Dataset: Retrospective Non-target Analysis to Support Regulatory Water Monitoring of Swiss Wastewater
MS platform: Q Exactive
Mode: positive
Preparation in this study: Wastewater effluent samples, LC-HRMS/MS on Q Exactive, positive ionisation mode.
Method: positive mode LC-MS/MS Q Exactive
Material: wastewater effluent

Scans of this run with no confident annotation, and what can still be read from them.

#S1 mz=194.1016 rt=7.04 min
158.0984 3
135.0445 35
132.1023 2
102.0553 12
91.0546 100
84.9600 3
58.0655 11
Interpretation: By mass alone: 102.0553 C4H8NO2+, 91.0546 C7H7+, 58.0655 C3H8N+. Possible markers: 91.0546 (benzyl or tropylium).

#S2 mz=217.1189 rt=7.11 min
199.0973 4
185.1178 5
173.0815 69 C8H13O4+ (CH4N2 lost)
167.1070 4
158.0818 4
155.0708 100 C8H11O3+ (CH6N2O lost)
139.0758 4
130.0327 4
129.0704 3
129.0553 19 C6H9O3+ (C3H8N2O lost)
125.0963 4 C8H13O+ (CH4N2O3 lost)
111.0445 62 C6H7O2+
101.0600 15 C5H9O2+
97.1013 5 C7H13+
89.0601 13 C4H9O2+
83.0858 4
83.0495 15 C5H7O+
55.0546 7 C4H7+
Interpretation: Tentative composition C9H17N2O4+. Another ion of the same compound would help confirm this.

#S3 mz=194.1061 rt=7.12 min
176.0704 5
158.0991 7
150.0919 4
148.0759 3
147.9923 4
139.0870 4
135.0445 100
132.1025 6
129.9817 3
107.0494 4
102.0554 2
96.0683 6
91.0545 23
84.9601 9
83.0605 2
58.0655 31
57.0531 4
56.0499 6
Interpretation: By mass alone: 58.0655 C3H8N+, 56.0499 C3H6N+.

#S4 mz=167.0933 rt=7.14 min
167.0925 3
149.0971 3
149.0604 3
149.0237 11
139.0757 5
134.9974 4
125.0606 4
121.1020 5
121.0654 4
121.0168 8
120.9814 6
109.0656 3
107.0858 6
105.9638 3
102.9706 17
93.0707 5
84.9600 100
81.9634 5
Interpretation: Ion formula C7H11N4O+; adduct and structure open. A better scan would help confirm this. Some main peaks are unassigned, so the spectrum may be mixed.

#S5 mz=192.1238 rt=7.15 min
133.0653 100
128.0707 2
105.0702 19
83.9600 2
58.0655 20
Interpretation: Tentative composition C8H18NO4+. This spectrum alone may not be enough to confirm it.

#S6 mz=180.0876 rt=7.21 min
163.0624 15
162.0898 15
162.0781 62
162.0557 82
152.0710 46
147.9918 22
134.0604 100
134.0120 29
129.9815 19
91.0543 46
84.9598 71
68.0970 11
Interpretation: Precursor loses H2O to 162.0781. By mass alone: 162.0781 C7H8N5+.

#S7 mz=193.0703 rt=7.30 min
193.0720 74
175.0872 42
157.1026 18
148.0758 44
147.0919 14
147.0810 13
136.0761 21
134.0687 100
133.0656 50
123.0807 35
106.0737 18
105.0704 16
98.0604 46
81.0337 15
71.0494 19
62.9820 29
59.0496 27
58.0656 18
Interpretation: By mass alone: 123.0807 C8H11O+, 105.0704 C8H9+, 98.0604 C5H8NO+, 81.0337 C5H5O+, 71.0494 C4H7O+, 59.0496 C3H7O+, 58.0656 C3H8N+.

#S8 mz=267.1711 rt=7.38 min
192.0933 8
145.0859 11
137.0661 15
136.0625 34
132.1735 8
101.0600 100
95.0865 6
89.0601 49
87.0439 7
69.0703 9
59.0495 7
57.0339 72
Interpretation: By mass alone: 101.0600 C5H9O2+, 89.0601 C4H9O2+, 87.0439 C4H7O2+, 69.0703 C5H9+, 59.0495 C3H7O+, 57.0339 C3H5O+. Possible markers: 89.0601 (polyethylene glycol unit).

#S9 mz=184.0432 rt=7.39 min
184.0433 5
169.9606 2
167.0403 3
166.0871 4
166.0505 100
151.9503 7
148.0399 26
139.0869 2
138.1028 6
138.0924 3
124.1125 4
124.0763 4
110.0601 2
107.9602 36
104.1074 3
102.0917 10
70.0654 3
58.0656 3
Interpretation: Unknown.

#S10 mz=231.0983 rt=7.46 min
187.0874 26
172.0969 52 C8H14NO3+ (CHNO2 lost)
158.0279 100
141.0010 93
130.0869 83 C6H12NO2+
128.9536 97
127.0869 33 C6H11N2O+
126.1033 23
126.0920 38 C7H12NO+
85.0651 35 C5H9O+
84.0810 82 C5H10N+
83.0604 74 C4H7N2+
60.0451 17 C2H6NO+
50.9364 20
50.9204 18
Interpretation: Ion formula C9H15N2O5+; adduct and structure open. A better scan would help confirm this.

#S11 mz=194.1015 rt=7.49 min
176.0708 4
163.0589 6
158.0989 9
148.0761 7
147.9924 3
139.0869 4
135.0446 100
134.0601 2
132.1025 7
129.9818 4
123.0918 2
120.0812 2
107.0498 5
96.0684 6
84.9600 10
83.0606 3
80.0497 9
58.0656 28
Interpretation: By mass alone: 132.1025 C6H14NO2+, 80.0497 C5H6N+, 58.0656 C3H8N+.

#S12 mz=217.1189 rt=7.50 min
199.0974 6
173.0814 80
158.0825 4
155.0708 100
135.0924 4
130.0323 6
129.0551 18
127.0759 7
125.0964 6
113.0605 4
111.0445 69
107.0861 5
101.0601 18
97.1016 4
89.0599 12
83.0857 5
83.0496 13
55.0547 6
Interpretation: By mass alone: 173.0814 C8H13O4+, 155.0708 C8H11O3+, 129.0551 C6H9O3+, 127.0759 C7H11O2+, 125.0964 C8H13O+, 111.0445 C6H7O2+, 101.0601 C5H9O2+, 89.0599 C4H9O2+, 83.0496 C5H7O+, 55.0547 C4H7+.

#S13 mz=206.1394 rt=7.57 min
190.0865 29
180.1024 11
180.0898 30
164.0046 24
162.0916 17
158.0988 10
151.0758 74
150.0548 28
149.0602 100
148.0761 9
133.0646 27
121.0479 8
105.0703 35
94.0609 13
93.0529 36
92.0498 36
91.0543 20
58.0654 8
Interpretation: Tentative composition C9H20NO4+. Some main peaks are unassigned, so the spectrum may be mixed.

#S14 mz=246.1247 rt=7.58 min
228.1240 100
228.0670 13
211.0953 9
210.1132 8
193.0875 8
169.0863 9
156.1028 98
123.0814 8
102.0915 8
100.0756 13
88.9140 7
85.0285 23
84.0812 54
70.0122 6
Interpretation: By mass alone: 156.1028 C8H14NO2+, 102.0915 C5H12NO+, 100.0756 C5H10NO+, 85.0285 C4H5O2+, 84.0812 C5H10N+. Possible markers: 84.0812 (lysine or pipecolate immonium).

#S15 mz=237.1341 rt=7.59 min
223.0616 7
219.1134 9
192.1021 33
177.0911 7
170.0538 7
160.0691 28
149.0226 6
138.8569 7
131.0865 8
103.0393 100 C4H7O3+
59.0495 14 C3H7O+
Interpretation: Likely formula C10H20O6 ([M+H]+, ion C10H21O6+). A better scan would help confirm this.

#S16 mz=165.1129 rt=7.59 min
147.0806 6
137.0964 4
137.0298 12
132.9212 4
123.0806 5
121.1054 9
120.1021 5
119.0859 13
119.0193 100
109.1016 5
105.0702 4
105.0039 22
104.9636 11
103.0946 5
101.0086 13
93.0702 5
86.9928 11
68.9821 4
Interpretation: Tentative composition C7H17O4+. A better scan would help confirm this. Some main peaks are unassigned, so the spectrum may be mixed.

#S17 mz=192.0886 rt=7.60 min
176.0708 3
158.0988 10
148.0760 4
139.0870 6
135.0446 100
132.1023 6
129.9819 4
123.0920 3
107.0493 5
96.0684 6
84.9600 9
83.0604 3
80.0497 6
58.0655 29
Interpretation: By mass alone: 139.0870 C7H11N2O+, 132.1023 C6H14NO2+, 58.0655 C3H8N+.

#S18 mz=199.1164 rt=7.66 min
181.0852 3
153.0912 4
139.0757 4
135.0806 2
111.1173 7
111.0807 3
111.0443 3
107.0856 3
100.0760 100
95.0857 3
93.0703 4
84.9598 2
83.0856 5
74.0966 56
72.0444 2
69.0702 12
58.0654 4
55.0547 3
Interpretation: By mass alone: 111.1173 C8H15+, 100.0760 C5H10NO+, 83.0856 C6H11+, 74.0966 C4H12N+, 69.0702 C5H9+.

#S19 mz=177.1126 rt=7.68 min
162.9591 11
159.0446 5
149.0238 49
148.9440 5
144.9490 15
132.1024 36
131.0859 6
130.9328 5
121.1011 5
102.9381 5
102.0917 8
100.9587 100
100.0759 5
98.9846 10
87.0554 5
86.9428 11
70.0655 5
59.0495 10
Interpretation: Ion formula C8H17O4+; adduct and structure open. A better scan would help confirm this. Some main peaks are unassigned, so the spectrum may be mixed.

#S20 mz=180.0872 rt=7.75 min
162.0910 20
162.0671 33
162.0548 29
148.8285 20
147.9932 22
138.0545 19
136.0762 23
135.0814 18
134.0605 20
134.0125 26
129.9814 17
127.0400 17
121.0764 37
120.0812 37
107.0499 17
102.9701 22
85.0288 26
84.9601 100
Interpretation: Tentative composition C6H14NO5+. This spectrum alone may not be enough to confirm it.

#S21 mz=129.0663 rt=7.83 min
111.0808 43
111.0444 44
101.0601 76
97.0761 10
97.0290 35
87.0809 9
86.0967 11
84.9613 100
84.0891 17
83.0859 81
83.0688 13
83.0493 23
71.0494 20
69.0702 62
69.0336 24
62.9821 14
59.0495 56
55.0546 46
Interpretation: Ion formula C5H9N2O2+; adduct and structure open.

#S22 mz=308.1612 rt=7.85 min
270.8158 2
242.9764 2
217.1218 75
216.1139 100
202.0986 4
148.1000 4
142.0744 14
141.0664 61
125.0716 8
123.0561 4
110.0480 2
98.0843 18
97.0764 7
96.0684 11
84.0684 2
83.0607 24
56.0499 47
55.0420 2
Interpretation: Candidate ion formulas, none certain: C15H22N3O4+ (score 0.78, explains 94%). If right, neutral C15H21N3O4, [M+H]+. Under C15H22N3O4+: peaks explained: 216.1139 C12H14N3O+, 202.0986 C11H12N3O+, 141.0664 C6H9N2O2+, 125.0716 C6H9N2O+, 123.0561 C6H7N2O+, 97.0764 C5H9N2+, 83.0607 C4H7N2+, 56.0499 C3H6N+.

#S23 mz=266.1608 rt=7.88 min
250.1119 4
190.9120 3
135.0809 100 C9H11O+
132.1024 39
117.0550 32 C5H9O3+
115.0758 12 C6H11O2+
112.1363 4
107.0496 51 C7H7O+
104.1076 6
97.0656 3
93.9994 3
87.0445 5 C4H7O2+
75.0443 12 C3H7O2+
60.9058 2
59.0495 42 C3H7O+
58.9443 3
Interpretation: Ion formula C11H24NO6+; adduct and structure open. A better scan would help confirm this.

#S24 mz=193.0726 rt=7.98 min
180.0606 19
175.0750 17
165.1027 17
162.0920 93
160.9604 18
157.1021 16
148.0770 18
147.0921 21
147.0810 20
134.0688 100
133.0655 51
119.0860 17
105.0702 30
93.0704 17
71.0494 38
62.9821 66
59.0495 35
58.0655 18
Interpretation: By mass alone: 119.0860 C9H11+, 71.0494 C4H7O+, 59.0495 C3H7O+, 58.0655 C3H8N+.

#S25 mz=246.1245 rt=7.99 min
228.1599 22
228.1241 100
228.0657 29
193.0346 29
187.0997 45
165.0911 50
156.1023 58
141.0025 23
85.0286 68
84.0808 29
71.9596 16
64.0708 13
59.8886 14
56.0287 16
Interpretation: By mass alone: 156.1023 C8H14NO2+, 85.0286 C4H5O2+, 84.0808 C5H10N+. Possible markers: 84.0808 (lysine or pipecolate immonium).
